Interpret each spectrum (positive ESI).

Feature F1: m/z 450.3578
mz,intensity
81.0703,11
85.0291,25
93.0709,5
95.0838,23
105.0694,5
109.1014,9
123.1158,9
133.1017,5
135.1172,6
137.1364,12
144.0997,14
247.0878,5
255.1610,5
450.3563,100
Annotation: Ion formula C27H48NO4+; adduct and structure open. A better scan would help confirm this. Retention time: 402 s.

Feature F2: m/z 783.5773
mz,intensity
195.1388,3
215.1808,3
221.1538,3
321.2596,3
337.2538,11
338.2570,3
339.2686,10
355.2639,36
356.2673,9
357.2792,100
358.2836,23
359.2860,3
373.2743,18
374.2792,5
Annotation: [M+H]+ of C48H78O8; a weak lead is CC(CCC(=O)O)C1CCC2C3C(O)CC4CC(OC(=O)CCC(C)C5CCC6C7C(O)CC8CC(O)CCC8(C)C7CC(O)C56C)CCC4(C)C3CCC12C or something close to it. Confidence 0.52. Retention time: 368 s.
Candidates for C48H78O8 [M+H]+, with the chance of each: CC(CCC(=O)O)C1CCC2C3C(O)CC4CC(OC(=O)CCC(C)C5CCC6C7C(O)CC8CC(O)CCC8(C)C7CC(O)C56C)CCC4(C)C3CCC12C 0.38 | CC(CCC(=O)OC1CCC2(C)C(C1)CC(O)C1C2CC(O)C2(C)C(C(C)CCC(=O)O)CCC12)C1CCC2C3CCC4CC(O)CCC4(C)C3CC(O)C12C 0.10 | CC(CCC(=O)OC1CCC2(C)C(C1)CC(O)C1C2CC(O)C2(C)C(C(C)CCC(=O)O)CCC12)C1CCC2C3C(O)CC4CC(O)CCC4(C)C3CCC12C 0.07 | something else 0.45
Assigned peaks: 337.2538 C24H33O+ | 339.2686 C24H35O+ | 355.2639 C24H35O2+ | 357.2792 C24H37O2+ | 373.2743 C24H37O3+

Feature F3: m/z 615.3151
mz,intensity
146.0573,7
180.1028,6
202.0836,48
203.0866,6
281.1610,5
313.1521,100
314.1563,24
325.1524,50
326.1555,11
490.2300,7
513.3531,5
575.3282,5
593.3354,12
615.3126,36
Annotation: Tentatively Urobilinogen, CCC1=C(C)C(Cc2[nH]c(Cc3[nH]c(CC4NC(=O)C(C)=C4CC)c(C)c3CCC(=O)O)c(CCC(=O)O)c2C)NC1=O (C33H44N4O6, [M+Na]+). Likely class: Tetrapyrroles and derivatives. Confidence 0.55. Retention time: 323 s.
Candidates for C33H44N4O6 [M+Na]+, with the chance of each: Urobilinogen, CCC1=C(C)C(Cc2[nH]c(Cc3[nH]c(CC4NC(=O)C(C)=C4CC)c(C)c3CCC(=O)O)c(CCC(=O)O)c2C)NC1=O 0.55 | CCC1=C(C)C(Cc2[nH]c(Cc3[nH]c(CC4NC(=O)C(CC)=C4C)c(C)c3CCC(=O)O)c(CCC(=O)O)c2C)NC1=O 0.16 | something else 0.29
Assigned peaks: 146.0573 C7H9NNaO+ | 180.1028 C10H14NO2+ | 202.0836 C10H13NNaO2+ | 281.1610 C13H21N4O3+ | 313.1521 C16H22N2NaO3+ | 325.1524 C17H22N2NaO3+ | 490.2300 C26H33N3NaO5+ | 615.3126 C33H44N4NaO6+ (precursor)

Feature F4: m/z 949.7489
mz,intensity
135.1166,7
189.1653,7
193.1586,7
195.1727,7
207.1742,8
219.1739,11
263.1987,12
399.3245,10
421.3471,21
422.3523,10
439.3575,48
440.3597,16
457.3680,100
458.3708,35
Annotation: Best ion formula, uncertain: C60H101O8+. Confidence 0.75. Retention time: 389 s.
Assigned peaks: 135.1166 C10H15+ | 193.1586 C13H21O+ | 207.1742 C14H23O+ | 219.1739 C15H23O+ | 399.3245 C27H43O2+ | 421.3471 C30H45O+ | 439.3575 C30H47O2+ | 457.3680 C30H49O3+

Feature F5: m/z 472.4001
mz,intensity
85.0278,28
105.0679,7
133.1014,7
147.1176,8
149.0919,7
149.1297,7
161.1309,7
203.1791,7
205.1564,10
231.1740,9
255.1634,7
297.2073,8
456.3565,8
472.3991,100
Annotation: Best ion formula, uncertain: C27H54NO5+. A better scan would help confirm this. Retention time: 360 s.

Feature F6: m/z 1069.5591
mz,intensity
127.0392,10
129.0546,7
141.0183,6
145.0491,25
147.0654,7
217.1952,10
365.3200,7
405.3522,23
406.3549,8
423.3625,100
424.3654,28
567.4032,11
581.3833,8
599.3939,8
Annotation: Likely Soyasaponin bg, CC1=C(O)C(=O)CC(OC2CC(C)(C)CC3C4=CCC5C6(C)CCC(OC7OC(C(=O)O)C(O)C(O)C7OC7OC(CO)C(O)C(O)C7OC7OC(C)C(O)C(O)C7O)C(C)(CO)C6CCC5(C)C4(C)CCC23C)O1 or a close isomer (C54H84O21, [M+H]+). Confidence 0.72. Retention time: 339 s.
Candidates for C54H84O21 [M+H]+, with the chance of each: Soyasaponin bg, CC1=C(O)C(=O)CC(OC2CC(C)(C)CC3C4=CCC5C6(C)CCC(OC7OC(C(=O)O)C(O)C(O)C7OC7OC(CO)C(O)C(O)C7OC7OC(C)C(O)C(O)C7O)C(C)(CO)C6CCC5(C)C4(C)CCC23C)O1 0.72 | something else 0.28
Assigned peaks: 127.0392 C6H7O3+ | 129.0546 C6H9O3+ | 141.0183 C6H5O4+ | 145.0491 C6H9O4+ | 147.0654 C6H11O4+ | 217.1952 C16H25+ | 365.3200 C27H41+ | 405.3522 C30H45+ | 423.3625 C30H47O+ | 599.3939 C36H55O7+

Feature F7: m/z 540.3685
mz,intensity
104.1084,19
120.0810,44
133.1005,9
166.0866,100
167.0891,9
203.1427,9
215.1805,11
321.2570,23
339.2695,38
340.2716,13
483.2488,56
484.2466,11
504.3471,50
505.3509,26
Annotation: Likely Phe-DCA, CC(CCC(=O)NC(Cc1ccccc1)C(=O)O)C1CCC2C3CCC4CC(O)CCC4(C)C3CC(O)C12C or a close isomer (C33H49NO5, [M+H]+). Likely class: Steroids and steroid derivatives. Confidence 0.87. Retention time: 383 s.
Candidates for C33H49NO5 [M+H]+, with the chance of each: Phe-DCA, CC(CCC(=O)NC(Cc1ccccc1)C(=O)O)C1CCC2C3CCC4CC(O)CCC4(C)C3CC(O)C12C 0.17 | something else 0.83
Assigned peaks: 120.0810 C8H10N+ | 133.1005 C10H13+ | 166.0866 C9H12NO2+ | 203.1427 C14H19O+ | 321.2570 C24H33+ | 339.2695 C24H35O+ | 504.3471 C33H46NO3+

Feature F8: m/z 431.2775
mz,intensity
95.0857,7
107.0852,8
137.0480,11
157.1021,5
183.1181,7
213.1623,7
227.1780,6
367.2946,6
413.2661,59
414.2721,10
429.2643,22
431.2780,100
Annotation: [M+Na]+ of C24H40O5; a weak lead is cholic acid, CC(CCC(=O)O)C1CCC2C3C(O)CC4CC(O)CCC4(C)C3CC(O)C12C or something close to it. Likely class: Steroids and steroid derivatives. Confidence 0.64. Retention time: 331 s.
Candidates for C24H40O5 [M+Na]+, with the chance of each: cholic acid, CC(CCC(=O)O)C1CCC2C3C(O)CC4CC(O)CCC4(C)C3CC(O)C12C 0.22 | 3a,7a,14a-(OH)3-5b-cholanic acid, CC(CCC(=O)O)C1CCC2(O)C3C(O)CC4CC(O)CCC4(C)C3CCC12C 0.13 | avicholic acid, CC(CCC(=O)O)C1C(O)CC2C3C(O)CC4CC(O)CCC4(C)C3CCC21C 0.09 | beta-Phocaecholate, CC(CC(O)C(=O)O)C1CCC2C3C(O)CC4CC(O)CCC4(C)C3CCC12C 0.09 | 3alpha,12alpha,16alpha-Trihydroxy-5beta-cholan-24-oic Acid, CC(CCC(=O)O)C1C(O)CC2C3CCC4CC(O)CCC4(C)C3CC(O)C21C 0.08 | something else 0.39
Assigned peaks: 95.0857 C7H11+ | 107.0852 C8H11+ | 157.1021 C12H13+ | 413.2661 C24H38NaO4+ | 431.2780 C24H40NaO5+ (precursor)

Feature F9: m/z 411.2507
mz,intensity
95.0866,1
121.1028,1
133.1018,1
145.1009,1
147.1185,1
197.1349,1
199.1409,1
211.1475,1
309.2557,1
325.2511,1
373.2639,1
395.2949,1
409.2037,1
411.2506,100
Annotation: Best ion formula, uncertain: C24H36NaO4+. Retention time: 349 s.

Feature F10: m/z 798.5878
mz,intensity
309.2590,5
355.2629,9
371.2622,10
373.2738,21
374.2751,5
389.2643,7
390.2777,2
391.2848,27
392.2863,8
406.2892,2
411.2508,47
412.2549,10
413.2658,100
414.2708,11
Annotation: Ion formula C48H80NO8+; adduct and structure open. Another ion of the same compound would help confirm this. Retention time: 348 s.

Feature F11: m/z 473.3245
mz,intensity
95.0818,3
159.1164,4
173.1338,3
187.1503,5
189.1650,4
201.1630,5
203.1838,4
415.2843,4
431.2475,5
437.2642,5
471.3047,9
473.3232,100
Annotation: Best ion formula, uncertain: C27H46NaO5+. A better scan would help confirm this. Retention time: 373 s.

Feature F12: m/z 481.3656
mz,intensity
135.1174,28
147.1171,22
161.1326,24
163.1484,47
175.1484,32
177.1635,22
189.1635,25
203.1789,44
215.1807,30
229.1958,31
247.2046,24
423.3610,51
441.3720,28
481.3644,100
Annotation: Ion C30H50NaO3+, likely [M+Na]+ of C30H50O3; structure open. Confidence 0.87. Retention time: 440 s.
Assigned peaks: 135.1174 C10H15+ | 147.1171 C11H15+ | 161.1326 C12H17+ | 163.1484 C12H19+ | 175.1484 C13H19+ | 177.1635 C13H21+ | 189.1635 C14H21+ | 203.1789 C15H23+ | 229.1958 C17H25+ | 247.2046 C17H27O+ | 481.3644 C30H50NaO3+ (precursor)

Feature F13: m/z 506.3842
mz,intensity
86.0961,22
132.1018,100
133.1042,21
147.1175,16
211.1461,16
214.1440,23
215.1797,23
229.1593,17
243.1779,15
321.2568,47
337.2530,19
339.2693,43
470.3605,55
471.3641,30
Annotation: Likely leucinodeoxycholic acid, CC(C)CC(NC(=O)CCC(C)C1CCC2C3CCC4CC(O)CCC4(C)C3CC(O)C12C)C(=O)O or a close isomer (C30H51NO5, [M+H]+). Retention time: 381 s.

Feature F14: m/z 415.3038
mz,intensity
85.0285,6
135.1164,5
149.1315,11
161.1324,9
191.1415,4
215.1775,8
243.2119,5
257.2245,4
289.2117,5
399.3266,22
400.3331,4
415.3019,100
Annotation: Fragments with one fitting formula: 161.1324 C12H17+, 135.1164 C10H15+, 85.0285 C4H5O2+. No confident formula. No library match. Retention time: 425 s.

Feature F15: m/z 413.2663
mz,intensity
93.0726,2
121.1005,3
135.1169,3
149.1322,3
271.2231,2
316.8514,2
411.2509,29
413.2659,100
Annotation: Best ion formula, uncertain: C24H38NaO4+. Retention time: 335 s.

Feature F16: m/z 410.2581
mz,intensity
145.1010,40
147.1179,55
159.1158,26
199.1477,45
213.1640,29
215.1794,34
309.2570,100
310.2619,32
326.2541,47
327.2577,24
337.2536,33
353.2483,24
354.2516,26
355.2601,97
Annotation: Fragments with one fitting formula: 145.1010 C11H13+. No confident formula. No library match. Retention time: 348 s.

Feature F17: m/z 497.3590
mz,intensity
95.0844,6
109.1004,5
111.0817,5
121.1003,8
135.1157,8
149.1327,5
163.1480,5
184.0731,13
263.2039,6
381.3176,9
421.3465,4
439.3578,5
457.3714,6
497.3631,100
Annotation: Fragments with one fitting formula: 163.1480 C12H19+, 149.1327 C11H17+. No confident formula. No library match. Retention time: 386 s.

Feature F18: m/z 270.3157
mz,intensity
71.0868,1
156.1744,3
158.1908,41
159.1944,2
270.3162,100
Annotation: [M]+ of C18H40N, probably Dimethyldioctylammonium, CCCCCCCC[N+](C)(C)CCCCCCCC. Likely class: Organonitrogen compounds. Confidence 0.83. Retention time: 370 s.
Candidates for C18H40N [M]+, with the chance of each: Dimethyldioctylammonium, CCCCCCCC[N+](C)(C)CCCCCCCC 0.83 | something else 0.17
Assigned peaks: 156.1744 C10H22N+ | 158.1908 C10H24N+ | 270.3162 C18H40N+ (precursor)

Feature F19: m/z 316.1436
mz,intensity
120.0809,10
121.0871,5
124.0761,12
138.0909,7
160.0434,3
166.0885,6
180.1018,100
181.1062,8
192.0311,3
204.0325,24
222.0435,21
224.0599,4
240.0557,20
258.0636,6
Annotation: Probably not a sample metabolite as such: calcium adduct ion, CaC13H26NO5+. Confidence 0.51. Retention time: 324 s.

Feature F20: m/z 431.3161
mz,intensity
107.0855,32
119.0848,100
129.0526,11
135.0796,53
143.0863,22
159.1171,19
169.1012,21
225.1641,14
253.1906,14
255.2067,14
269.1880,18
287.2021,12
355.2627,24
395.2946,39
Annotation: Ion formula C27H43O4+; adduct and structure open. Likely class: Steroids and steroid derivatives. A better scan would help confirm this. Confidence 0.97. Retention time: 353 s.
Assigned peaks: 107.0855 C8H11+ | 119.0848 C9H11+ | 135.0796 C9H11O+ | 143.0863 C11H11+ | 159.1171 C12H15+ | 169.1012 C13H13+ | 225.1641 C17H21+ | 355.2627 C24H35O2+ | 395.2946 C27H39O2+

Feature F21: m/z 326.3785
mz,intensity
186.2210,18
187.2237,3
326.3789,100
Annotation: Didecyl-dimethylammonium, CCCCCCCCCC[N+](C)(C)CCCCCCCCCC or a close isomer (C22H48N, [M]+). Likely class: Organonitrogen compounds. Confidence 0.96. Retention time: 447 s.
Candidates for C22H48N [M]+, with the chance of each: Didecyl-dimethylammonium, CCCCCCCCCC[N+](C)(C)CCCCCCCCCC 0.96 | something else 0.04
Assigned peaks: 186.2210 C12H28N+ | 326.3789 C22H48N+ (precursor)

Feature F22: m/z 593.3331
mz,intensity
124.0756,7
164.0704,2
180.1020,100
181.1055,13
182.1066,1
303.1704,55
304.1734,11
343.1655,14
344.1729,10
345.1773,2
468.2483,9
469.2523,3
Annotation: Tentatively Urobilinogen, CCC1=C(C)C(Cc2[nH]c(Cc3[nH]c(CC4NC(=O)C(C)=C4CC)c(C)c3CCC(=O)O)c(CCC(=O)O)c2C)NC1=O (C33H44N4O6, [M+H]+). Likely class: Tetrapyrroles and derivatives. Confidence 0.69. Retention time: 323 s.
Candidates for C33H44N4O6 [M+H]+, with the chance of each: Urobilinogen, CCC1=C(C)C(Cc2[nH]c(Cc3[nH]c(CC4NC(=O)C(C)=C4CC)c(C)c3CCC(=O)O)c(CCC(=O)O)c2C)NC1=O 0.69 | CCC1=C(C)C(Cc2[nH]c(Cc3[nH]c(CC4NC(=O)C(CC)=C4C)c(C)c3CCC(=O)O)c(CCC(=O)O)c2C)NC1=O 0.06 | something else 0.25
Assigned peaks: 124.0756 C7H10NO+ | 180.1020 C10H14NO2+ | 303.1704 C17H23N2O3+ | 343.1655 C19H23N2O4+ | 344.1729 C19H24N2O4+• | 468.2483 C26H34N3O5+

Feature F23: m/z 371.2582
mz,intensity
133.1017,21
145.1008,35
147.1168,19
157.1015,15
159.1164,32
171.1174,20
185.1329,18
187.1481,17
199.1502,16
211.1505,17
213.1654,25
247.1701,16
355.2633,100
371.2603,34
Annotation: Ion formula C24H35O3+; adduct and structure open. Likely class: Steroids and steroid derivatives. Confidence 1.00. Retention time: 317 s.
Assigned peaks: 133.1017 C10H13+ | 145.1008 C11H13+ | 147.1168 C11H15+ | 157.1015 C12H13+ | 159.1164 C12H15+ | 171.1174 C13H15+ | 185.1329 C14H17+ | 187.1481 C14H19+ | 247.1701 C16H23O2+ | 371.2603 C24H35O3+ (precursor)

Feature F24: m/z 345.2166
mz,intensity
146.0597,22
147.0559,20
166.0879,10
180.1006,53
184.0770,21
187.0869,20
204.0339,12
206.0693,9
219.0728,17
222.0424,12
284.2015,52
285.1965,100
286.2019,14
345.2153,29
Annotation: Ion C20H29N2O3+, likely [M+H]+ of C20H28N2O3; structure open. A better scan would help confirm this. Confidence 0.78. Retention time: 327 s.
Assigned peaks: 146.0597 C9H8NO+ | 147.0559 C8H7N2O+ | 187.0869 C11H11N2O+ | 284.2015 C19H26NO+ | 285.1965 C18H25N2O+ | 345.2153 C20H29N2O3+ (precursor)

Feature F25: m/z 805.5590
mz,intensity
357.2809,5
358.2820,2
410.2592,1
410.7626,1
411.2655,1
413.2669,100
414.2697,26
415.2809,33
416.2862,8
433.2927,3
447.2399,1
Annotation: [M+Na]+ of C48H78O8; a weak lead is CC(CCC(=O)O)C1CCC2C3C(O)CC4CC(OC(=O)CCC(C)C5CCC6C7C(O)CC8CC(O)CCC8(C)C7CC(O)C56C)CCC4(C)C3CCC12C or something close to it. Another ion of the same compound would help confirm this. Confidence 0.51. Retention time: 368 s.
Assigned peaks: 415.2809 C24H40NaO4+

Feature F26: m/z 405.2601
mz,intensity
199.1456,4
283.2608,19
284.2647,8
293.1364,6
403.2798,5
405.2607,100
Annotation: Best ion formula, uncertain: C22H38NaO5+. A better scan would help confirm this. Retention time: 410 s.

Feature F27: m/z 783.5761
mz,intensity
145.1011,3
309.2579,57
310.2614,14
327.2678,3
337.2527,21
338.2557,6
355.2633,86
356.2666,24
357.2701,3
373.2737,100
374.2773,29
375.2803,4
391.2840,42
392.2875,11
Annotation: [M+H]+ of C48H78O8; a weak lead is CC(CCC(=O)O)C1CCC2C3C(O)CC4CC(OC(=O)CCC(C)C5CCC6C7C(O)CC8CC(O)CCC8(C)C7CC(O)C56C)CCC4(C)C3CCC12C or something close to it. A better scan would help confirm this. Confidence 0.50. Retention time: 345 s.
Candidates for C48H78O8 [M+H]+, with the chance of each: CC(CCC(=O)O)C1CCC2C3C(O)CC4CC(OC(=O)CCC(C)C5CCC6C7C(O)CC8CC(O)CCC8(C)C7CC(O)C56C)CCC4(C)C3CCC12C 0.27 | CC(CCC(=O)OC1CCC2(C)C(C1)CC(O)C1C2CC(O)C2(C)C(C(C)CCC(=O)O)CCC12)C1CCC2C3CCC4CC(O)CCC4(C)C3CC(O)C12C 0.07 | CC(CCC(=O)OC1CCC2(C)C(C1)CC(O)C1C2CC(O)C2(C)C(C(C)CCC(=O)O)CCC12)C1CCC2C3C(O)CC4CC(O)CCC4(C)C3CCC12C 0.05 | something else 0.61
Assigned peaks: 309.2579 C23H33+ | 337.2527 C24H33O+ | 355.2633 C24H35O2+ | 373.2737 C24H37O3+ | 391.2840 C24H39O4+

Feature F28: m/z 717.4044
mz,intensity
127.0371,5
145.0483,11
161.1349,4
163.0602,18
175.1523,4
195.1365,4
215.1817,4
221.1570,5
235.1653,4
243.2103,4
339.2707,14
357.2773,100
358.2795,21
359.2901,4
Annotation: Best ion formula, uncertain: C36H61O14+. Another ion of the same compound would help confirm this. Confidence 0.60. Retention time: 309 s.
Assigned peaks: 163.0602 C6H11O5+ | 243.2103 C18H27+ | 357.2773 C24H37O2+

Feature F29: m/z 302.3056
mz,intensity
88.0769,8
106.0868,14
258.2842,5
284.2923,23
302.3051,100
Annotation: Ion formula C18H40NO2+; adduct and structure open. A better scan would help confirm this. Retention time: 356 s.

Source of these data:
Organism or sample type: Acinonyx jubatus
Mass spectrometer: maXis
Study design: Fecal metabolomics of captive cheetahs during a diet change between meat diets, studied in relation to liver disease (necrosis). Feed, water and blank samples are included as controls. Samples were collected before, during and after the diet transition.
Preparation in this study: Dried feces extracted with methanol-water (1:1); sulfadimethoxine internal standard; C18 reverse-phase UHPLC with Bruker maXis Impact HD, positive ESI, data-dependent MS/MS.
Method: C18 positive ESI maXis
Treatment: original diet (Special Beef)
Material: feces
Health: healthy
Study: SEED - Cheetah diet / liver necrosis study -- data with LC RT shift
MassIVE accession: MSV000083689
